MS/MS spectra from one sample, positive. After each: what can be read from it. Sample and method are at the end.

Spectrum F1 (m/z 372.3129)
INTENSE, >30%: 137.0962 [C9H13O+]	133.1012 [C10H13+]	179.1067 [C11H15O2+]	109.1012 [C8H13+]	119.0855 [C9H11+]	95.0856 [C7H11+]	201.1485 [C11H21O3+]	151.1119 [C10H15O+]. MODERATE, 10-30%: 169.1224 [C10H17O2+]	161.0961 [C11H13O+].
ID: Tentative composition C21H42NO4+. tR 319 s.

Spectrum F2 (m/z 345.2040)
INTENSE, >30%: 345.2040 [C19H30NaO4+ precursor]. FAINT, <10%: 113.0596 [C6H9O2+]	81.0701 [C6H9+]	149.1326 [C11H17+]	93.0699 [C7H9+]	95.0856 [C7H11+]	277.2153 [C18H29O2+ loss of CHNaO2]	195.1382 [C12H19O2+]	109.1022	139.1133.
ID: [M+Na]+ of C19H30O4; a weak lead is Rapanone, CCCCCCCCCCCCCC1=C(O)C(=O)C=C(O)C1=O or something close to it. A better scan would help confirm this. tR 319 s.
Candidates for C19H30O4 [M+Na]+, with the chance of each: Rapanone, CCCCCCCCCCCCCC1=C(O)C(=O)C=C(O)C1=O, p=0.27; 3-dodecyl-2-hydroxy-5-methoxycyclohexa-2,5-diene-1,4-dione, CCCCCCCCCCCCC1=C(O)C(=O)C=C(OC)C1=O, p=0.09; decylubiquinone, CCCCCCCCCCC1=C(C)C(=O)C(OC)=C(OC)C1=O, p=0.06; CC1(CCC(=O)O)C(=O)CCC2C1CCC1(C)C2CCC1(C)O, p=0.04; other, p=0.54

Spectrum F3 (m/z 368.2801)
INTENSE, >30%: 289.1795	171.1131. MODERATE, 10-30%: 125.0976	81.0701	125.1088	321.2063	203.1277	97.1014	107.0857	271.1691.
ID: Tentative composition C21H38NO4+. Some main peaks are unassigned, so the spectrum may be mixed. tR 320 s.

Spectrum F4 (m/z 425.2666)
INTENSE, >30%: 313.2731 [C19H37O3+]	169.0261 [C4H10O5P+]	112.9998 [CH6O4P+]. MODERATE, 10-30%: 314.2765	95.0856 [C7H11+]	85.1013 [C6H13+]. FAINT, <10%: 81.0700 [C6H9+]	109.1012 [C8H13+]	83.0857 [C6H11+]	97.1012 [C7H13+].
ID: [M+H]+ of C20H41O7P; a weak lead is CCCCCCCCCCCCCCCC(=O)OCC(O)COP(=O)(O)OC or something close to it. Class: Glycerophospholipids. tR 323 s.
Candidates for C20H41O7P [M+H]+, with the chance of each: CCCCCCCCCCCCCCCC(=O)OCC(O)COP(=O)(O)OC, p=0.62; CCCCCCCCCCCCCCCC(=O)OC(CO)COP(=O)(O)OC (in silico), p=0.05; other, p=0.33

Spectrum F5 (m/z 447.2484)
INTENSE, >30%: 134.9818 [CH5NaO4P+]	337.2734	447.2483 [C20H41NaO7P+ precursor]	313.2731 [C19H37O3+]	169.0261	112.9999. MODERATE, 10-30%: 95.0856 [C7H11+]	81.0701 [C6H9+]	314.2766	109.1012 [C8H13+].
ID: [M+Na]+ of C20H41O7P; a weak lead is CCCCCCCCCCCCCCCC(=O)OCC(O)COP(=O)(O)OC or something close to it. Class: Glycerophospholipids. tR 323 s.
Candidates for C20H41O7P [M+Na]+, with the chance of each: CCCCCCCCCCCCCCCC(=O)OCC(O)COP(=O)(O)OC, p=0.41; CCCCCCCCCCCCCCCC(=O)OC(CO)COP(=O)(O)OC (in silico), p=0.03; other, p=0.56

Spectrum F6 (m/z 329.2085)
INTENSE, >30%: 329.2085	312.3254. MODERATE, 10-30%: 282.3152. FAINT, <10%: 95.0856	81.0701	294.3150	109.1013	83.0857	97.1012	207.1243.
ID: The ion is C19H30NaO3+. This ion alone may not settle the call. tR 323 s.

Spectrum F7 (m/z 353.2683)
INTENSE, >30%: 261.2210 [C18H29O+ loss of C3H8O3]	81.0700 [C6H9+]	95.0856 [C7H11+]	109.1013 [C8H13+]	121.1012 [C9H13+]	135.1169 [C10H15+]	93.0700 [C7H9+]	107.0856 [C8H11+]	149.1326 [C11H17+]	243.2108 [C18H27+].
ID: Tentatively the lipid MG 18:3 (C21H36O4, [M+H]+). tR 324 s.

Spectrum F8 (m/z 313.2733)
INTENSE, >30%: 313.2729 [C19H37O3+ precursor]. MODERATE, 10-30%: 95.0856 [C7H11+]	85.1013 [C6H13+]	81.0701 [C6H9+]	109.1013 [C8H13+]	83.0857 [C6H11+]. FAINT, <10%: 97.1013 [C7H13+]	257.2517	123.1167 [C9H15+]	279.2311 [C18H31O2+ loss of CH6O].
ID: Tentatively the lipid MG 16:0 (C19H38O4, [M+H-H2O]+). tR 326 s.

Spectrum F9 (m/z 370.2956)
INTENSE, >30%: 182.1176 [C10H16NO2+]	155.1067 [C9H15O2+]. MODERATE, 10-30%: 151.1118 [C10H15O+]	133.1012 [C10H13+]	329.2085	215.1643 [C12H23O3+]	81.0701 [C6H9+]. FAINT, <10%: 109.1013 [C8H13+]	91.0542 [C7H7+]	200.1281 [C10H18NO3+].
ID: The ion is C21H40NO4+. A better scan would help confirm this. tR 327 s.

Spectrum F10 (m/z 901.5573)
INTENSE, >30%: 339.2896 [C21H39O3+]. MODERATE, 10-30%: 169.0261 [C4H10O5P+]	340.2929	112.9998 [CH6O4P+]. FAINT, <10%: 95.0855 [C7H11+]	83.0857 [C6H11+]	81.0700 [C6H9+]	97.1012 [C7H13+]	121.1012 [C9H13+]	135.1168 [C10H15+].
ID: [2M+H]+ of C22H43O7P; a weak lead is CCCCCCCCC=CCCCCCCCC(=O)OCC(O)COP(=O)(O)OC or something close to it. Class: Glycerophospholipids. This ion alone may not settle the call. tR 327 s.

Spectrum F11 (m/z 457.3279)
INTENSE, >30%: 208.1333 [C12H18NO2+]	226.1440 [C12H20NO3+]	181.1224 [C11H17O2+]. MODERATE, 10-30%: 268.1541 [C14H22NO4+]	209.1366	162.1279 [C11H16N+]	227.1472	163.1119 [C11H15O+]	182.1258. FAINT, <10%: 95.0855 [C7H11+].
ID: Tentative composition C24H45N2O6+. This ion alone may not settle the call. tR 328 s.

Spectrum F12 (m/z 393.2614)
INTENSE, >30%: 393.2616 [C21H38NaO5+ precursor]. MODERATE, 10-30%: 89.0598	195.1229 [C8H19O5+]. FAINT, <10%: 133.0860	377.3271	85.1013 [C6H13+]	81.0701 [C6H9+]	121.1012 [C9H13+]	145.1015 [C11H13+]	95.0856 [C7H11+].
ID: Likely formula C21H38O5 ([M+Na]+, ion C21H38NaO5+). This ion alone may not settle the call. tR 329 s.

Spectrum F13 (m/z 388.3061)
INTENSE, >30%: 151.1119 [C10H15O+]	133.1012 [C10H13+]	215.1644 [C12H23O3+]	183.1381 [C11H19O2+]	201.1484 [C11H21O3+]. MODERATE, 10-30%: 81.0701 [C6H9+]	307.2260 [C19H31O3+ loss of C2H11NO2]	109.1012 [C8H13+]	275.2001 [C18H27O2+]	91.0543 [C7H7+].
ID: Likely formula C21H38O5 ([M+NH4]+, ion C21H42NO5+). tR 329 s.

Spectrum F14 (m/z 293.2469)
INTENSE, >30%: 95.0856 [C7H11+]	81.0701 [C6H9+]	109.1012 [C8H13+]. MODERATE, 10-30%: 123.1169 [C9H15+]	293.2468 [C19H33O2+ precursor]	121.1012 [C9H13+]	137.1326 [C10H17+]	135.1169 [C10H15+]	93.0700 [C7H9+]	107.0855 [C8H11+].
ID: Tentatively the lipid FA 18:3 methyl ester (C19H32O2, [M+H]+). tR 330 s.

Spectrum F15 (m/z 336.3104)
INTENSE, >30%: 89.0598	151.0966 [C6H15O4+]	81.0701 [C6H9+]	95.0856 [C7H11+]	109.1012 [C8H13+]	133.0860. MODERATE, 10-30%: 83.0857 [C6H11+]	97.1012 [C7H13+]	85.1013 [C6H13+]	319.2828.
ID: [M+NH4]+ of C18H38O4; probably Triethylene Glycol Monododecyl Ether, CCCCCCCCCCCCOCCOCCOCCO or a near isomer. tR 331 s.
Candidates for C18H38O4 [M+NH4]+, with the chance of each: Triethylene Glycol Monododecyl Ether, CCCCCCCCCCCCOCCOCCOCCO, p=0.77; 2-[2-[2-(3-methylundecoxy)ethoxy]ethoxy]ethanol, CCCCCCCCC(C)CCOCCOCCOCCO, p=0.03; other, p=0.20

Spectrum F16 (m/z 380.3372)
INTENSE, >30%: 89.0598	133.0860	363.3123 [C20H43O5+ loss of NH3]	195.1227 [C8H19O5+]. MODERATE, 10-30%: 85.1013 [C6H13+]	335.1668	177.1125. FAINT, <10%: 364.3172	95.0856 [C7H11+]	107.0703 [C4H11O3+].
ID: [M+NH4]+ of C20H42O5; probably 3,6,9,12-Tetraoxatetracosan-1-ol, CCCCCCCCCCCCOCCOCCOCCOCCO or a near isomer. Class: Organooxygen compounds. tR 331 s.
Candidates for C20H42O5 [M+NH4]+, with the chance of each: 3,6,9,12-Tetraoxatetracosan-1-ol, CCCCCCCCCCCCOCCOCCOCCOCCO, p=0.79; 2-[2-[2-[2-(3-methylundecoxy)ethoxy]ethoxy]ethoxy]ethanol, CCCCCCCCC(C)CCOCCOCCOCCOCCO, p=0.06; other, p=0.15

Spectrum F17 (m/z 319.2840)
INTENSE, >30%: 89.0598	151.0967 [C6H15O4+]. MODERATE, 10-30%: 85.1013 [C6H13+]	133.0862	81.0701 [C6H9+]	95.0857 [C7H11+]	145.1015	287.2016. FAINT, <10%: 109.1024	179.1456.
ID: [M+H]+ of C18H38O4; probably Triethylene Glycol Monododecyl Ether, CCCCCCCCCCCCOCCOCCOCCO or a near isomer. Class: Organooxygen compounds. tR 331 s.
Candidates for C18H38O4 [M+H]+, with the chance of each: Triethylene Glycol Monododecyl Ether, CCCCCCCCCCCCOCCOCCOCCO, p=0.75; other, p=0.25

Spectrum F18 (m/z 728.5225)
INTENSE, >30%: 599.5038 [C39H67O4+]	600.5074	81.0701 [C6H9+]	95.0856 [C7H11+]. MODERATE, 10-30%: 601.5173 [C39H69O4+]	109.1013 [C8H13+]	93.0700 [C7H9+]	169.0262 [C4H10O5P+]	121.1013 [C9H13+]	79.0544 [C6H7+].
ID: [M+NH4]+ of C40H71O8P; probably CCCCCC=CCC=CCCCCCCCC(=O)OCC(COP(=O)(O)OC)OC(=O)CCCCCCCC=CCC=CCCCCC or a near isomer. tR 332 s.
Candidates for C40H71O8P [M+NH4]+, with the chance of each: CCCCCC=CCC=CCCCCCCCC(=O)OCC(COP(=O)(O)OC)OC(=O)CCCCCCCC=CCC=CCCCCC, p=0.72; CCC=CCC=CCC=CCCCCCCCCCC(=O)OC(COC(=O)CCCCCCCC=CCCCCCC)COP(=O)(O)OC, p=0.03; other, p=0.25

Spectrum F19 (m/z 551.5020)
INTENSE, >30%: 551.5032 [C35H67O4+ precursor]	95.0856 [C7H11+]	81.0701 [C6H9+]	85.1013 [C6H13+]	83.0857 [C6H11+]	109.1013 [C8H13+]. MODERATE, 10-30%: 97.1013 [C7H13+]	239.2370 [C16H31O+]	123.1169 [C9H15+]	177.0551.
ID: Tentative composition C35H67O4+. A better scan would help confirm this. tR 332 s.

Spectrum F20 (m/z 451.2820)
INTENSE, >30%: 169.0262 [C4H10O5P+]	339.2897 [C21H39O3+]	112.9999 [CH6O4P+]. MODERATE, 10-30%: 340.2931	95.0856 [C7H11+]	83.0857 [C6H11+]	81.0701 [C6H9+]. FAINT, <10%: 263.1752	97.1013 [C7H13+]	121.1012 [C9H13+].
ID: [M+H]+ of C22H43O7P; a weak lead is CCCCCCCCC=CCCCCCCCC(=O)OCC(O)COP(=O)(O)OC or something close to it. Class: Glycerophospholipids. tR 332 s.
Candidates for C22H43O7P [M+H]+, with the chance of each: CCCCCCCCC=CCCCCCCCC(=O)OCC(O)COP(=O)(O)OC, p=0.63; CCCCCCCCC=CCCCCCCCC(=O)OC(CO)COP(=O)(O)OC, p=0.08; other, p=0.29

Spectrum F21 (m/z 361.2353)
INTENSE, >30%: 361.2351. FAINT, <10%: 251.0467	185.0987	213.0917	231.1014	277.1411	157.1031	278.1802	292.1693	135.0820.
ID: Tentative composition C20H34NaO4+. A better scan would help confirm this. tR 332 s.

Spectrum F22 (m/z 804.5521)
INTENSE, >30%: 146.9818 [C2H5NaO4P+]	86.0965 [C5H12N+]	184.0734	621.4855. MODERATE, 10-30%: 622.4888	804.5520 [C44H80NNaO8P+ precursor]	745.4788 [C41H71NaO8P+ loss of C3H9N]	81.0701 [C6H9+]	746.4813	95.0856 [C7H11+].
ID: Tentatively the lipid PC 36:4 (C44H80NO8P, [M+Na]+). tR 333 s.

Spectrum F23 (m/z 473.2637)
INTENSE, >30%: 134.9818 [CH5NaO4P+]	473.2632 [C22H43NaO7P+ precursor]	339.2896 [C21H39O3+]. MODERATE, 10-30%: 340.2929. FAINT, <10%: 95.0856 [C7H11+]	83.0857 [C6H11+]	81.0701 [C6H9+]	97.1013 [C7H13+]	121.1013 [C9H13+]	211.0599.
ID: [M+Na]+ of C22H43O7P; a weak lead is CCCCCCCCC=CCCCCCCCC(=O)OCC(O)COP(=O)(O)OC or something close to it. Class: Glycerophospholipids. tR 333 s.
Candidates for C22H43O7P [M+Na]+, with the chance of each: CCCCCCCCC=CCCCCCCCC(=O)OCC(O)COP(=O)(O)OC, p=0.36; CCCCCCCCC=CCCCCCCCC(=O)OC(CO)COP(=O)(O)OC, p=0.16; other, p=0.48

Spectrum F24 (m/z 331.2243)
INTENSE, >30%: 331.2243 [C19H32NaO3+ precursor]. MODERATE, 10-30%: 91.0543 [C7H7+]. FAINT, <10%: 240.2687	89.0598	151.0966	312.3308	207.1270	149.0255	124.0883	313.3350.
ID: Tentatively the lipid FA 18:3;O methyl ester (C19H32O3, [M+Na]+). This ion alone may not settle the call. tR 334 s.

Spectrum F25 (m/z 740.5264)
INTENSE, >30%: 306.2785 [C20H36NO+]	337.2733 [C21H37O3+]. MODERATE, 10-30%: 307.2818	551.5032 [C35H67O4+]	81.0700 [C6H9+]	95.0856 [C7H11+]. FAINT, <10%: 338.2771	552.5069	109.1012 [C8H13+]	83.0857 [C6H11+].
ID: Tentative composition C41H75NO8P+. A better scan would help confirm this. tR 334 s.

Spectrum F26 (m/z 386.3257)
INTENSE, >30%: 300.2892 [C18H38NO2+ loss of C4H6O2]	282.2790 [C18H36NO+]	130.1227 [C7H16NO+]	95.0857 [C7H11+]	109.1011 [C8H13+]	309.2423 [C19H33O3+ loss of C3H11NO]	81.0701 [C6H9+]	277.2153. MODERATE, 10-30%: 133.1030	151.1139.
ID: Tentative composition C22H44NO4+. A better scan would help confirm this. tR 335 s.

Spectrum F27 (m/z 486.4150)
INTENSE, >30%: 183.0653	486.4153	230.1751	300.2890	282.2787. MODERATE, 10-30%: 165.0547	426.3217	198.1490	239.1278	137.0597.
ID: No formula scored well. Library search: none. tR 336 s.

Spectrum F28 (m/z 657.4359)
INTENSE, >30%: 267.1224 [C14H19O5+]	323.1852 [C18H27O5+]	415.1754 [C23H27O7+]	163.1118 [C11H15O+]	657.4337 [C39H61O8+ precursor]. MODERATE, 10-30%: 471.2382 [C27H35O7+]	527.3012 [C31H43O7+]	107.0491 [C7H7O+]	268.1251	324.1880.
ID: [M+H]+ of C39H60O8; best candidate, uncertain: CC(C)(C)c1cc(CCC(=O)OCC(CO)(CO)COC(=O)CCc2cc(C(C)(C)C)c(O)c(C(C)(C)C)c2)cc(C(C)(C)C)c1O. Class: Benzene and substituted derivatives. tR 336 s.
Candidates for C39H60O8 [M+H]+, with the chance of each: CC(C)(C)c1cc(CCC(=O)OCC(CO)(CO)COC(=O)CCc2cc(C(C)(C)C)c(O)c(C(C)(C)C)c2)cc(C(C)(C)C)c1O, p=0.62; CC(C)(C)c1cc(CCC(=O)OCC(C)(COC(=O)CCc2cc(C(C)(C)C)c(O)c(C(C)(C)C)c2)C(O)O)cc(C(C)(C)C)c1O, p=0.07; other, p=0.31

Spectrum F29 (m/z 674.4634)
INTENSE, >30%: 267.1224 [C14H19O5+]	323.1851 [C18H27O5+]	415.1752	527.3004	471.2376. MODERATE, 10-30%: 163.1118 [C11H15O+]	433.1858 [C23H29O8+]	324.1885	489.2482 [C27H37O8+]	268.1259.
ID: [M+NH4]+ of C39H60O8, probably CC(C)(C)c1cc(CCC(=O)OCC(CO)(CO)COC(=O)CCc2cc(C(C)(C)C)c(O)c(C(C)(C)C)c2)cc(C(C)(C)C)c1O. Class: Benzene and substituted derivatives. tR 337 s.
Candidates for C39H60O8 [M+NH4]+, with the chance of each: CC(C)(C)c1cc(CCC(=O)OCC(CO)(CO)COC(=O)CCc2cc(C(C)(C)C)c(O)c(C(C)(C)C)c2)cc(C(C)(C)C)c1O, p=0.76; other, p=0.24

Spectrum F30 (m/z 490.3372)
INTENSE, >30%: 185.0810 [C9H13O4+]	167.0704 [C9H11O3+]	139.0754 [C8H11O2+]. MODERATE, 10-30%: 241.1435 [C13H21O4+]	173.1326 [C13H17+]	186.0842	183.0652 [C9H11O4+]. FAINT, <10%: 227.0912 [C11H15O5+]	121.0663	95.0857 [C7H11+].
ID: Likely formula C25H44O8 ([M+NH4]+, ion C25H48NO8+). Class: Carboxylic acids and derivatives. tR 337 s.

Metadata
Sample origin: Zea mays
Mass spectrometer: Q-Exactive
Preparation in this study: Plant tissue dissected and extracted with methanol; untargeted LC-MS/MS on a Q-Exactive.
Sample: extract: methanol; treatment: untreated control; material: corn plant tissue
Study: Corn-Bacillus Interaction V
Keywords: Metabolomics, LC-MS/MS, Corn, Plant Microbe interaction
